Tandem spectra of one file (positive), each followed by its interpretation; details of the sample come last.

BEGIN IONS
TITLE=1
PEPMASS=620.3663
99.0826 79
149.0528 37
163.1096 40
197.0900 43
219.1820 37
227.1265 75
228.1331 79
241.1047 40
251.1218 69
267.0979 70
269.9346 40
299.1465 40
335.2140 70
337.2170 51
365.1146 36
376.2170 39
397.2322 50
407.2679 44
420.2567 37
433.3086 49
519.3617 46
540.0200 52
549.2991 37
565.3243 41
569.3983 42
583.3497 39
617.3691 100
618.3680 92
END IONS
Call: The ion is C30H54NO12+. A better scan would help confirm this. Retention 316 s.

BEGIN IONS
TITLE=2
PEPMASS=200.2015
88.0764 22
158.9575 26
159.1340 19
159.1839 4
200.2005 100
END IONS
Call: Best ion formula, uncertain: C12H26NO+. A better scan would help confirm this. Retention 316 s.

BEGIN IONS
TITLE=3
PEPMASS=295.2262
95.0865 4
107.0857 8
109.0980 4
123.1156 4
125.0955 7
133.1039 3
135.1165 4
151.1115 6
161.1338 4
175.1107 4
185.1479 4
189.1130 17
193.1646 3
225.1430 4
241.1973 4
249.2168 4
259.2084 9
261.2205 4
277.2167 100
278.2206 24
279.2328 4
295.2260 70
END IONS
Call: Likely formula C18H30O3 ([M+H]+, ion C18H31O3+). Estimated probability 0.74. Retention 316 s.
Fragment ions: 107.0857 = C8H11+ (C10H20O3 lost) | 125.0955 = C8H13O+ (C10H18O2 lost) | 135.1165 = C10H15+ (C8H16O3 lost) | 151.1115 = C10H15O+ (C8H16O2 lost) | 277.2167 = C18H29O2+ (H2O lost) | 295.2260 = precursor

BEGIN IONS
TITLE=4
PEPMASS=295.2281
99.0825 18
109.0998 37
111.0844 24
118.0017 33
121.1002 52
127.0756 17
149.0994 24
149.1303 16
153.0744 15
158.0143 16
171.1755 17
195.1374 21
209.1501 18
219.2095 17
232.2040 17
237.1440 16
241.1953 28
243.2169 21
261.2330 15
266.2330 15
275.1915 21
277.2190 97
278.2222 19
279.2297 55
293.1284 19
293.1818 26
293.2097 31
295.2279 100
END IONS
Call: The ion is C18H31O3+. A better scan would help confirm this. Retention 318 s.

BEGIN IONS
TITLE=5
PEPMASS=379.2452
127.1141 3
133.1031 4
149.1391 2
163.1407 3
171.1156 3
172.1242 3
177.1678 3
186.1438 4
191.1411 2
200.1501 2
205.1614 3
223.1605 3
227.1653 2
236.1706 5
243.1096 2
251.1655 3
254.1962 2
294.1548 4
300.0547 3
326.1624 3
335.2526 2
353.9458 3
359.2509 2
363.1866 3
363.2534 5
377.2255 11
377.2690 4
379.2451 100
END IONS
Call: Low-mass fragments fit 149.1391 C5H17N4O+. No confident formula. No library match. Retention 318 s.

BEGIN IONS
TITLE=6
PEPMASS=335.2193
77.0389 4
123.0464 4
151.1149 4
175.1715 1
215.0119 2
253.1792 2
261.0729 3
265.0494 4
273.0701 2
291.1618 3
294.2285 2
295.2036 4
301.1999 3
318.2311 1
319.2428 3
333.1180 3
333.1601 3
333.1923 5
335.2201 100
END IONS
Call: Best ion formula, uncertain: C20H31O4+. A better scan would help confirm this. Retention 319 s.

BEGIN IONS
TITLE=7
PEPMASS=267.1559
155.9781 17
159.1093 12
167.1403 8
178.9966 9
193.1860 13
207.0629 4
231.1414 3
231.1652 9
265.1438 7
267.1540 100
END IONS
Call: Best ion formula, uncertain: C13H24NaO4+. A better scan would help confirm this. Retention 321 s.

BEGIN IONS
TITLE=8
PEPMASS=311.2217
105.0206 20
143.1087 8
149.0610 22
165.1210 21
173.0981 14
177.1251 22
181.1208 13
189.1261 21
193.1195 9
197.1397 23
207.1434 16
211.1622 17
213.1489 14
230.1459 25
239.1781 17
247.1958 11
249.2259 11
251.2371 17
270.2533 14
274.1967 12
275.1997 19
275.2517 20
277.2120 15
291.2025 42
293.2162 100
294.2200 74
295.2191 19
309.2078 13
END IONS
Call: Likely formula C18H30O4 ([M+H]+, ion C18H31O4+). Much of the strong signal is not assigned to this ion. Retention 324 s.

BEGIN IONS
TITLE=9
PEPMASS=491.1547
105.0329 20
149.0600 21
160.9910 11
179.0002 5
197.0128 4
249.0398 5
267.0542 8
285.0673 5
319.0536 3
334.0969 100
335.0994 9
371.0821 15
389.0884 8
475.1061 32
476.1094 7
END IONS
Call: Best ion formula, uncertain: C24H27O11+. A better scan would help confirm this. Much of the strong signal is not assigned to this ion. Retention 326 s.

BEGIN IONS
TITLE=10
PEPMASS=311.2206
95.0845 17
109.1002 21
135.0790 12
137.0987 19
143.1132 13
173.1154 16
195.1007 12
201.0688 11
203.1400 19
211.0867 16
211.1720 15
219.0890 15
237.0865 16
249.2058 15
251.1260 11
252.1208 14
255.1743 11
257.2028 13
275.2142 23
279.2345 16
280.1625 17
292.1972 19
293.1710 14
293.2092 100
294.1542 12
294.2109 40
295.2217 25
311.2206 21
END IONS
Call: Best ion formula, uncertain: C18H31O4+. Much of the strong signal is not assigned to this ion. Retention 329 s.

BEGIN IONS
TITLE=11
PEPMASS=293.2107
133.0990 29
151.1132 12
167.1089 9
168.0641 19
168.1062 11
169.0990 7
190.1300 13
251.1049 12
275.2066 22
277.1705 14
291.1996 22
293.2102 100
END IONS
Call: Best ion formula, uncertain: C18H29O3+. A better scan would help confirm this. Retention 329 s.

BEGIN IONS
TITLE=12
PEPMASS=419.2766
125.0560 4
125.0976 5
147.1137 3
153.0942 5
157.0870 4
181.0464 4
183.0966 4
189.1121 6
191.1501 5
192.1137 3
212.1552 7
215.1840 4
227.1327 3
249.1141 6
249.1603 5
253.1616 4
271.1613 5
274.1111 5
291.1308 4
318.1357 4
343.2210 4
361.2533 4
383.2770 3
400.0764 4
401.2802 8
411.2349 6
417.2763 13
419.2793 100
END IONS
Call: Best ion formula, uncertain: C25H39O5+. A better scan would help confirm this. Retention 331 s.

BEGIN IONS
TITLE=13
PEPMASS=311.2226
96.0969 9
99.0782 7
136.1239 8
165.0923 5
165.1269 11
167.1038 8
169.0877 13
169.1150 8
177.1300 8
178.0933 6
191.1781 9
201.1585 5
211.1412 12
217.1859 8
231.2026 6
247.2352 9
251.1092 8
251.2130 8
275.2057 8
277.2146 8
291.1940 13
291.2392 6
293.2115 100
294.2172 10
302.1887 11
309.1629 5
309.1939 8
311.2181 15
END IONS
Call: Likely formula C18H30O4 ([M+H]+, ion C18H31O4+). Estimated probability 0.81. Retention 331 s.
Fragment ions: 165.1269 = C11H17O+ (C7H14O3 lost) | 191.1781 = C14H23+ (C4H8O4 lost) | 293.2115 = C18H29O3+ (H2O lost) | 311.2181 = precursor

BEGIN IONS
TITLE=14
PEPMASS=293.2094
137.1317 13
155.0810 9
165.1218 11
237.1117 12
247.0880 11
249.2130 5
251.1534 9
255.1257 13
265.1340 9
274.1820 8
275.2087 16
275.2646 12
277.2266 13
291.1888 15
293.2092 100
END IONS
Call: Best ion formula, uncertain: C18H29O3+. A better scan would help confirm this. Retention 331 s.

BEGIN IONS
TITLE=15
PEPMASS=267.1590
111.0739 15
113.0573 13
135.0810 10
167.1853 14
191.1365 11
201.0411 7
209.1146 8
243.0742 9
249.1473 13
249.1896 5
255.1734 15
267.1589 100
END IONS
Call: Best ion formula, uncertain: C15H23O4+. A better scan would help confirm this. Retention 331 s.

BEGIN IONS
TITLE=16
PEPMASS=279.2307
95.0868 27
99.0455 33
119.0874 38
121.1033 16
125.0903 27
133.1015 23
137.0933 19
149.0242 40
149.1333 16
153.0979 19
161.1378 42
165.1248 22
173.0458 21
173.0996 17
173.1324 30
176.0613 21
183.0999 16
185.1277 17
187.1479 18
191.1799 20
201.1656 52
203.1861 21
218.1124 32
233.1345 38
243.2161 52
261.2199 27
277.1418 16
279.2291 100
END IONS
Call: The ion is C18H31O2+. Much of the strong signal is not assigned to this ion. Retention 332 s.

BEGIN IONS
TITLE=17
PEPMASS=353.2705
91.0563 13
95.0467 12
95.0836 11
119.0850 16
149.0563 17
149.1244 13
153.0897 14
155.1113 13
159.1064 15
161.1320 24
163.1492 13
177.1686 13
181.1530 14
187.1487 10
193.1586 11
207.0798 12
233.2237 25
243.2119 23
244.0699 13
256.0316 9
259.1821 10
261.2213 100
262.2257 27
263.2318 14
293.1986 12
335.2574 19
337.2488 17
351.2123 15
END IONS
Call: Formula candidates: C21H37O4+ 0.53. If right, neutral C21H36O4, [M+H]+. If C21H37O4+: main product ions: 335.2574 C21H35O3+, 261.2213 C18H29O+, 243.2119 C18H27+, 193.1586 C13H21O+, 187.1487 C14H19+, 163.1492 C12H19+, 161.1320 C12H17+, 153.0897 C9H13O2+, 119.0850 C9H11+. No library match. Retention 332 s.

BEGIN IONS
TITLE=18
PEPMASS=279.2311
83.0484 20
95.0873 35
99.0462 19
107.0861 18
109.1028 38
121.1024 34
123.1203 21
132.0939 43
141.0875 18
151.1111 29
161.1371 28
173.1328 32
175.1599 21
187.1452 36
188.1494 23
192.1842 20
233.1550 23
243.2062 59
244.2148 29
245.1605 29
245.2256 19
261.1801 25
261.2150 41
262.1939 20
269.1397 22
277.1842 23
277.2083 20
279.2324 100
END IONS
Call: The ion is C18H31O2+. Much of the strong signal is not assigned to this ion. Retention 333 s.

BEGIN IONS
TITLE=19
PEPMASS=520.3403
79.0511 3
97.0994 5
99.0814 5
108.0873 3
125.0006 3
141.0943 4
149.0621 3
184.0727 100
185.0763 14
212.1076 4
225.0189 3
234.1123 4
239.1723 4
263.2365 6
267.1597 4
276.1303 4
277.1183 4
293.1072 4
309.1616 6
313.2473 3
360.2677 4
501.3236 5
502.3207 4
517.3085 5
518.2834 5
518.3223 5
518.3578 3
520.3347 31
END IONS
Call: Tentatively the lipid LPC 18:2 (C26H50NO7P, [M+H]+). Estimated probability 0.57. Retention 334 s.
Fragment ions: 99.0814 = C6H11O+ | 184.0727 = C5H15NO4P+ | 263.2365 = C18H31O+ | 520.3347 = precursor

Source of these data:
Acquired on: maXis
Run type: blank
Study: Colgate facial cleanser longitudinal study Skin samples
